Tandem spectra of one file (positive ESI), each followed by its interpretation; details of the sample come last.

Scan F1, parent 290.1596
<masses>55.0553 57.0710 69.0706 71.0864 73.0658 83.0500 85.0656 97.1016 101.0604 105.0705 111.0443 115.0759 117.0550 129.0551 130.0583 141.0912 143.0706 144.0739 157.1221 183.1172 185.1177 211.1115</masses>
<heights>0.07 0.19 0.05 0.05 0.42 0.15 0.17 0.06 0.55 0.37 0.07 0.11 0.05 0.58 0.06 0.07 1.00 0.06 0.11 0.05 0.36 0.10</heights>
<annotation>"C4H7+" "C4H9+" "C5H9+" "C5H11+" "C4H9O+" "C5H7O+" "C5H9O+" "C7H13+" "C5H9O2+" "C8H9+" "C6H7O2+" "C6H11O2+" "C5H9O3+" "C6H9O3+" "" "C8H13O2+" "" "" "C9H17O2+" "" "C10H17O3+" ""</annotation>
Assignment: Ion C13H24NO6+, likely [M+NH4]+ of C13H20O6; structure open. RT = 10.9 min

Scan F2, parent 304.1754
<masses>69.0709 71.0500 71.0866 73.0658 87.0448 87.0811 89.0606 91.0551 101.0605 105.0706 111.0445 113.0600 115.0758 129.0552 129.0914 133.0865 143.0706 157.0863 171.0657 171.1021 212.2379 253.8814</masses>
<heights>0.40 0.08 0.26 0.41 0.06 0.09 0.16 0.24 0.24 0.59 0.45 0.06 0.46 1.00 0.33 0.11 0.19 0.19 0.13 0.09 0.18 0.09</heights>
<annotation>"C5H9+" "C4H7O+" "C5H11+" "C4H9O+" "C4H7O2+" "C5H11O+" "C4H9O2+" "C7H7+" "C5H9O2+" "C8H9+" "C6H7O2+" "C6H9O2+" "C6H11O2+" "C6H9O3+" "C7H13O2+" "C6H13O3+" "" "C8H13O3+" "C8H11O4+" "C9H15O3+" "" ""</annotation>
Assignment: Ion C14H26NO6+, likely [M+NH4]+ of C14H22O6; structure open. RT = 10.9 min

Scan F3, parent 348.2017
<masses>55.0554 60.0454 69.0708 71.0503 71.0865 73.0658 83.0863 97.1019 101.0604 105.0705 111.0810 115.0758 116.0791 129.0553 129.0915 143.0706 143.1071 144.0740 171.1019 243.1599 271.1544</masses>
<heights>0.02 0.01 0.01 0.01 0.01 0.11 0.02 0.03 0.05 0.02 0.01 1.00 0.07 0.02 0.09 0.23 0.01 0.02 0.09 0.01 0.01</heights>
<annotation>"" "" "" "" "" "C4H9O+" "" "" "C5H9O2+" "" "" "C6H11O2+" "" "" "C7H13O2+" "" "" "" "C9H15O3+" "" ""</annotation>
Assignment: Ion C16H30NO7+, likely [M+NH4]+ of C16H26O7; structure open. RT = 11.1 min

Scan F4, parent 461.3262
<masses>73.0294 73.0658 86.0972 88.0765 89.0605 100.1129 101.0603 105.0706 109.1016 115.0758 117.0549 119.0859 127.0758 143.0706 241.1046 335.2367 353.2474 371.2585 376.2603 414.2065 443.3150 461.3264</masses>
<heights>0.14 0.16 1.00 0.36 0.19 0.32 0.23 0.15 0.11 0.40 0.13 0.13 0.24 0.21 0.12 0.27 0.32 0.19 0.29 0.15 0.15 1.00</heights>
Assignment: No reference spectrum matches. No formula scored well. Small ions: 119.0859 C9H11+, 117.0549 C5H9O3+, 109.1016 C8H13+, 105.0706 C8H9+, 100.1129 C6H14N+, 89.0605 C4H9O2+, 88.0765 C4H10NO+, 86.0972 C5H12N+, 73.0658 C4H9O+, 73.0294 C3H5O2+. Commonly read as 89.0605 (polyethylene glycol unit), 86.0972 (leucine or isoleucine immonium), though other structures fit. RT = 10.7 min

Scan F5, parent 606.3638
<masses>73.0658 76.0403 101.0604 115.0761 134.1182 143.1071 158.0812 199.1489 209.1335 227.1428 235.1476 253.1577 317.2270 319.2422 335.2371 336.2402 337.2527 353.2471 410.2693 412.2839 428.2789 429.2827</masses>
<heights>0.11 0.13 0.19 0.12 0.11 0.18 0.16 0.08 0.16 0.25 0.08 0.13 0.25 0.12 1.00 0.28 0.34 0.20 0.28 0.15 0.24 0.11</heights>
<annotation>"C4H9O+" "C2H6NO2+" "C5H9O2+" "C6H11O2+" "C6H16NO2+" "C8H15O2+" "C7H12NO3+" "C15H19+" "C16H17+" "C16H19O+" "C18H19+" "" "C24H29+" "C24H31+" "C24H31O+" "" "C24H33O+" "C24H33O2+" "C26H36NO3+" "" "" ""</annotation>
Assignment: Ion C33H52NO9+, likely [M+H]+ of C33H51NO9; structure open. Likely class: Steroids and steroid derivatives. RT = 11.0 min

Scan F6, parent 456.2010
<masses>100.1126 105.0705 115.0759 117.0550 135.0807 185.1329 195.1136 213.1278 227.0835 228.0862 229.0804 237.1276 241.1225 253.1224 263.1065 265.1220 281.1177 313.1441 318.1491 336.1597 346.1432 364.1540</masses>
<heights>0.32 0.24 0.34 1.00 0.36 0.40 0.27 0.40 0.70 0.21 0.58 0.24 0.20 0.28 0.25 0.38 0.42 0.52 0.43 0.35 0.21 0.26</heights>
<annotation>"C6H14N+" "C8H9+" "C6H11O2+" "C5H9O3+" "C9H11O+" "C14H17+" "" "C15H17O+" "" "" "" "C17H17O+" "C16H17O2+" "C17H17O2+" "C18H15O2+" "C18H17O2+" "C18H17O3+" "C19H21O4+" "C21H20NO2+" "C21H22NO3+" "C22H20NO3+" "C22H22NO4+ (C3H8O3 lost)"</annotation>
Assignment: Ion C25H30NO7+, likely [M+H]+ of C25H29NO7; structure open. This scan alone may not settle the call. RT = 10.9 min

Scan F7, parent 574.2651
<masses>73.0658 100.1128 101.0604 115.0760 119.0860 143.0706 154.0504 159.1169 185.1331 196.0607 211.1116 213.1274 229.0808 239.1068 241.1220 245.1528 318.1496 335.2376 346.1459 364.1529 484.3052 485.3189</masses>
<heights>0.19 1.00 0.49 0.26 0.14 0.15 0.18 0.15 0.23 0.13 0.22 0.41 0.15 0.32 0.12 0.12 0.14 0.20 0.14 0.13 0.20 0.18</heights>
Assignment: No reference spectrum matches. Formula candidates: C30H40NO10+ 0.32; C27H44NO10S+ 0.13. Small ions: 159.1169 C12H15+, 119.0860 C9H11+, 100.1128 C6H14N+, 73.0658 C4H9O+. RT = 11.1 min

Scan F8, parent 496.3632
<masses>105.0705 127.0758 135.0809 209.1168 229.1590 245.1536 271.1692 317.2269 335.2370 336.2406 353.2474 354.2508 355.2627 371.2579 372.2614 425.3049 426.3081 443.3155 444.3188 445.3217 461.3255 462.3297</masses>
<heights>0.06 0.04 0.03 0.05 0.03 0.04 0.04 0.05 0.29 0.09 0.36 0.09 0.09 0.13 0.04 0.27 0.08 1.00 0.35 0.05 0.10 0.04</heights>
<annotation>"C8H9+" "" "" "C12H17O3+" "" "" "C18H23O2+" "" "" "" "" "" "" "" "" "C28H41O3+ (H9NO3 lost)" "" "C28H43O4+ (2 H2O + NH3 lost)" "" "" "C28H45O5+ (H2O + NH3 lost)" ""</annotation>
Assignment: [M+NH4]+ of C28H46O6; probably CCC(O)COC(=O)CCC(C)C1CCC2C3C(=O)CC4CC(O)CCC4(C)C3CC(O)C12C or a near isomer. Likely class: Steroids and steroid derivatives. RT = 11.0 min

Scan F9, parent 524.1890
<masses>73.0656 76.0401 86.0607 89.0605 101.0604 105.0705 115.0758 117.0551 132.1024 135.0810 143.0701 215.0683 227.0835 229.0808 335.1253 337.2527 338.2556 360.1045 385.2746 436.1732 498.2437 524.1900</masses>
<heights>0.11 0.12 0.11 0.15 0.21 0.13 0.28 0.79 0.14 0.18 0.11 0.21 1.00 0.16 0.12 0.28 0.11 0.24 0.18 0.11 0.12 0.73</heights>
<annotation>"C4H9O+" "C2H6NO2+" "C4H8NO+" "C4H9O2+" "C5H9O2+" "C8H9+" "C6H11O2+" "C5H9O3+" "C6H14NO2+" "C9H11O+" "" "C11H12NaO3+" "" "" "C19H20NaO4+" "" "" "C16H19NNaO7+" "" "C23H27NNaO6+ (C3H4O3 lost)" "" "precursor"</annotation>
Assignment: Best ion formula, uncertain: C26H31NNaO9+. Another ion of the same compound would help confirm this. RT = 10.9 min

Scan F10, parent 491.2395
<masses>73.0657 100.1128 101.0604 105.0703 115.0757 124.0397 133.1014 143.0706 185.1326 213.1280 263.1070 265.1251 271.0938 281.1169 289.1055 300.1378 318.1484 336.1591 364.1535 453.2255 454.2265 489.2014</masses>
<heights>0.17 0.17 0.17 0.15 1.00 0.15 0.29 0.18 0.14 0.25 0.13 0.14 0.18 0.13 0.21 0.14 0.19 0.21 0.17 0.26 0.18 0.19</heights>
<annotation>"C4H9O+" "C6H14N+" "C5H9O2+" "C8H9+" "C6H11O2+" "C6H6NO2+" "C10H13+" "" "C14H17+" "C15H17O+" "C18H15O2+" "C18H17O2+" "C11H15N2O6+" "C18H17O3+" "C11H17N2O7+" "C18H20O4+•" "C18H22O5+•" "C18H24O6+•" "" "C22H33N2O8+ (C3H2 lost)" "" ""</annotation>
Assignment: Ion C25H35N2O8+, likely [M+NH4]+ of C25H31NO8; structure open. This scan alone may not settle the call. RT = 10.7 min.
Ranked candidates for C25H31NO8 [M+NH4]+: CC=C(C=C(C)C=C(C)C=CC=C(C)C(=O)C12OC1C(O)(CCOC(C)=O)NC2=O)C(=O)OC (in silico): 0.10 | not listed: 0.90

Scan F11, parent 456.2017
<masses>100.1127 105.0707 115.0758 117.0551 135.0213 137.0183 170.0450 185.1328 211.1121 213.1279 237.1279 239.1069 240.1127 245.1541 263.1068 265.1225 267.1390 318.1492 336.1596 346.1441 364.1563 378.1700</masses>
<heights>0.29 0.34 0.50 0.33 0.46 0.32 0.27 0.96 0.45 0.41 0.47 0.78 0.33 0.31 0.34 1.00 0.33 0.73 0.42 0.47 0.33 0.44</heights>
<annotation>"C6H14N+" "C8H9+" "C6H11O2+" "C5H9O3+" "" "" "C7H8NO4+" "C14H17+" "C15H15O+" "C15H17O+" "C17H17O+" "C16H15O2+" "" "C16H21O2+" "C18H15O2+" "C18H17O2+" "C18H19O2+" "C21H20NO2+" "C21H22NO3+" "C22H20NO3+" "C22H22NO4+ (C3H8O3 lost)" "C23H24NO4+ (C2H6O3 lost)"</annotation>
Assignment: Ion C25H30NO7+, likely [M+H]+ of C25H29NO7; structure open. RT = 11.1 min

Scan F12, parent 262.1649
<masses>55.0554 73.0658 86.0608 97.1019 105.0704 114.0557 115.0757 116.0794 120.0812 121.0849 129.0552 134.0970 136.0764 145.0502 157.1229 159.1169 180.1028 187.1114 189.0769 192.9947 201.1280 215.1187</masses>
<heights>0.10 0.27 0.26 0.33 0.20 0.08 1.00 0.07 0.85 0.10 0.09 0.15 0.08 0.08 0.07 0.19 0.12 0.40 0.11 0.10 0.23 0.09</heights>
<annotation>"C4H7+" "C4H9O+" "" "C7H13+" "C8H9+" "" "C6H11O2+" "" "" "" "C6H9O3+" "" "" "C6H9O4+" "C9H17O2+" "" "C10H14NO2+ (C2H10O3 lost)" "" "C8H13O5+ (C4H11N lost)" "" "" ""</annotation>
Assignment: Best ion formula, uncertain: C12H24NO5+. RT = 10.7 min

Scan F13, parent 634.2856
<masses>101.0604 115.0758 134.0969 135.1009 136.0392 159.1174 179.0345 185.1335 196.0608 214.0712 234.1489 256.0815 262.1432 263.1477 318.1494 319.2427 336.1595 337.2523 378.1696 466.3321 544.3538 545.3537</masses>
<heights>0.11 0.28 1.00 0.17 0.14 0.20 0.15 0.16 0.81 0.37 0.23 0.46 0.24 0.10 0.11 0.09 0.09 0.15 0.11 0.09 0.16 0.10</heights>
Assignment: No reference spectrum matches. Formula candidates: C32H44NO12+ 0.30. Small ions: 159.1174 C12H15+, 134.0969 C9H12N+. RT = 10.9 min

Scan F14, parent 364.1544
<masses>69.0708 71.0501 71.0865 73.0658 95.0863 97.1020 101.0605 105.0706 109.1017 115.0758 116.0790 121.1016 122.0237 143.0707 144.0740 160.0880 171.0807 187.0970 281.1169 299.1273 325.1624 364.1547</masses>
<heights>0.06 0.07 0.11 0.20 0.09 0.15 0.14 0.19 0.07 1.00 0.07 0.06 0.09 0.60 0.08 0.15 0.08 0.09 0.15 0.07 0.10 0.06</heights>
<annotation>"C5H9+" "C4H7O+" "C5H11+" "C4H9O+" "C7H11+" "C7H13+" "C5H9O2+" "C8H9+" "C8H13+" "C6H11O2+" "" "C9H13+" "C6H4NO2+" "" "" "C11H12O+•" "C12H11O+" "C9H15O4+" "C18H17O3+ (C4H5NO lost)" "C18H19O4+ (C4H3N lost)" "" "precursor"</annotation>
Assignment: Best ion formula, uncertain: C22H22NO4+. This scan alone may not settle the call. RT = 11.1 min

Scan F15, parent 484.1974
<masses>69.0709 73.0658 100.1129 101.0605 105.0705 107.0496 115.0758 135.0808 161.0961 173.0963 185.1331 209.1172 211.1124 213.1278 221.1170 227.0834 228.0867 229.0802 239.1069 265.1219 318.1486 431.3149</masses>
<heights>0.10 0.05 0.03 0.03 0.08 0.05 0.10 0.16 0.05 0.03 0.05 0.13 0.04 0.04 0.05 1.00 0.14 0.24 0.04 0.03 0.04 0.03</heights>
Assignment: Ion C26H30NO8+, likely [M+H]+ of C26H29NO8; structure open. RT = 10.7 min

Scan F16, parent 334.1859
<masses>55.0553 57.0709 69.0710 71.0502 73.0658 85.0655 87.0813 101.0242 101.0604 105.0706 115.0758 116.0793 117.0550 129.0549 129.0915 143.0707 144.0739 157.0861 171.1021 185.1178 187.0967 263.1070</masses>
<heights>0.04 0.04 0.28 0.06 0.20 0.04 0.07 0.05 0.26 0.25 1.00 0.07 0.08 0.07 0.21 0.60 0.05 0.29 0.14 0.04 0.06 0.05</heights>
<annotation>"C4H7+" "C4H9+" "C5H9+" "C4H7O+" "C4H9O+" "C5H9O+" "C5H11O+" "C4H5O3+" "C5H9O2+" "C8H9+" "C6H11O2+" "" "C5H9O3+" "C6H9O3+" "C7H13O2+" "" "" "C8H13O3+" "C9H15O3+" "C10H17O3+" "C9H15O4+" ""</annotation>
Assignment: Ion C15H28NO7+, likely [M+NH4]+ of C15H24O7; structure open. RT = 11.0 min

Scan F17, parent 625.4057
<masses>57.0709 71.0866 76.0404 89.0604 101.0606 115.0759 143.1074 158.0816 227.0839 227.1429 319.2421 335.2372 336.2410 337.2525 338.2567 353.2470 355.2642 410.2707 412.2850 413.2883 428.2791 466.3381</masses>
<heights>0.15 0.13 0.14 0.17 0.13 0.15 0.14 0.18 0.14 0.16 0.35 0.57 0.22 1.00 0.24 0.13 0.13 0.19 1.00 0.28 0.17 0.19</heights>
<annotation>"C4H9+" "C5H11+" "C2H6NO2+" "" "C5H9O2+" "C6H11O2+" "C8H15O2+" "C7H12NO3+" "C13H11N2O2+" "C16H19O+" "C24H31+" "C24H31O+" "" "C24H33O+" "" "C19H33N2O4+" "C24H35O2+" "C23H38O6+•" "C23H40O6+•" "" "C23H40O7+•" "C23H48NO8+"</annotation>
Assignment: Best ion formula, uncertain: C33H57N2O9+. RT = 11.0 min

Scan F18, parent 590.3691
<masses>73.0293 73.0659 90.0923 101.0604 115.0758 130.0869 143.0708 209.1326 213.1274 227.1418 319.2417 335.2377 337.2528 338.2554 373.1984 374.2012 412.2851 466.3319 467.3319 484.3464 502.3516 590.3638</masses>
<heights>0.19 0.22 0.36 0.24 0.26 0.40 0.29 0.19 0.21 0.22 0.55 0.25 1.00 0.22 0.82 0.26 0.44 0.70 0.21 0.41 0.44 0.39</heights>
<annotation>"C3H5O2+" "C4H9O+" "C4H12NO+" "C5H9O2+" "C6H11O2+" "C6H12NO2+" "" "C16H17+" "C15H17O+" "" "C24H31+" "C24H31O+" "C24H33O+" "" "" "" "C26H38NO3+" "C30H44NO3+" "" "C30H46NO4+" "" ""</annotation>
Assignment: Ion C33H52NO8+, likely [M+H]+ of C33H51NO8; structure open. Likely class: Steroids and steroid derivatives. RT = 10.7 min.
Ranked candidates for C33H51NO8 [M+H]+: CC(CCC(=O)NCC(=O)O)C1CCC2C3C(=O)CC4CC(OC(=O)CCCCCC(=O)O)CCC4(C)C3CCC12C (in silico): 0.10 | not listed: 0.90

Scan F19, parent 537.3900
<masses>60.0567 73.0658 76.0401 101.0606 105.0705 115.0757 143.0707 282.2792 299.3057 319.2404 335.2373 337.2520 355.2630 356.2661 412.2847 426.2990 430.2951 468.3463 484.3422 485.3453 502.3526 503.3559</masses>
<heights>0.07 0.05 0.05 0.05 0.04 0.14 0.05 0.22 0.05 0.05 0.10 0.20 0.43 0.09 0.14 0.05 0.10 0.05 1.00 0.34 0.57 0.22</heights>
<annotation>"" "C4H9O+" "C2H6NO2+" "C5H9O2+" "C8H9+" "C6H11O2+" "" "C18H36NO+" "C18H39N2O+" "C19H31N2O2+" "" "C19H33N2O3+" "" "" "C23H40O6+•" "" "" "" "C30H46NO4+ (2 H2O + NH3 lost)" "" "C30H48NO5+ (H2O + NH3 lost)" ""</annotation>
Assignment: Ion C30H53N2O6+, likely [M+NH4]+ of C30H49NO6; structure open. Likely class: Steroids and steroid derivatives. RT = 11.0 min

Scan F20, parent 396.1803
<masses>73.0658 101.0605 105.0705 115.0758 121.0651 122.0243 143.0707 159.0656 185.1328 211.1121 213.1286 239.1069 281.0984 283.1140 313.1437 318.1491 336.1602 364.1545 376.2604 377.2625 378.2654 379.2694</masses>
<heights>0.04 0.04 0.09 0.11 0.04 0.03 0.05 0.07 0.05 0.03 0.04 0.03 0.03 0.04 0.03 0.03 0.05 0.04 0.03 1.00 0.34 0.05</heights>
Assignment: Best ion formula, uncertain: C23H26NO5+. Some main peaks are unassigned, so the spectrum may be mixed. RT = 11.0 min

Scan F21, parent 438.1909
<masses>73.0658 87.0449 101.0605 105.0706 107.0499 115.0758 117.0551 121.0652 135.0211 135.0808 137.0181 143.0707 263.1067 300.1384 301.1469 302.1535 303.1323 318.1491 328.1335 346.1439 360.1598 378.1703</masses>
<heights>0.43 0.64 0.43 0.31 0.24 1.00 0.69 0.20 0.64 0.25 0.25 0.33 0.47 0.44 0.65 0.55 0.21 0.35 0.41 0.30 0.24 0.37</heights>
<annotation>"C4H9O+" "C4H7O2+" "C5H9O2+" "C8H9+" "C7H7O+" "C6H11O2+" "C5H9O3+" "C8H9O+" "" "C9H11O+" "" "" "C18H15O2+" "C21H18NO+" "C21H19NO+•" "C21H20NO+" "" "C21H20NO2+" "C22H18NO2+" "C22H20NO3+ (C3H8O3 lost)" "C23H22NO3+ (C2H6O3 lost)" "C23H24NO4+ (C2H4O2 lost)"</annotation>
Assignment: Ion C25H28NO6+, likely [M+H]+ of C25H27NO6; structure open. This scan alone may not settle the call. RT = 11.0 min

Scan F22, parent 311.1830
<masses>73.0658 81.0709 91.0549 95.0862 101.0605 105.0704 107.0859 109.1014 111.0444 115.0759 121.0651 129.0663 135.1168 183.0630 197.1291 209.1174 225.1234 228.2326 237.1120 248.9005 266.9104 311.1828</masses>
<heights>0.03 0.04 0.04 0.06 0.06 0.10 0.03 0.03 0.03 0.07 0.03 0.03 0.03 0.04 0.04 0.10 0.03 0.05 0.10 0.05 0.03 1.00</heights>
<annotation>"C4H9O+" "C6H9+" "C7H7+" "C7H11+" "C5H9O2+" "C8H9+" "C8H11+" "C8H13+" "C6H7O2+" "C6H11O2+" "C8H9O+" "" "C10H15+" "C7H12NaO4+" "" "C12H17O3+" "" "" "C11H18NaO4+ (C4H10O lost)" "" "" "precursor"</annotation>
Assignment: Best ion formula, uncertain: C15H28NaO5+. Another ion of the same compound would help confirm this. RT = 11.1 min

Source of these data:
Species: Fusarium fujikuroi
Acquired on: Q Exactive
Sample metadata: treatment: conditioned medium of R. solanacearum ΔrmyA mutant (no ralsolamycin); material: culture extract; medium: high-nitrogen ICI medium (60 mM NH4NO3)
Project: Fusarium
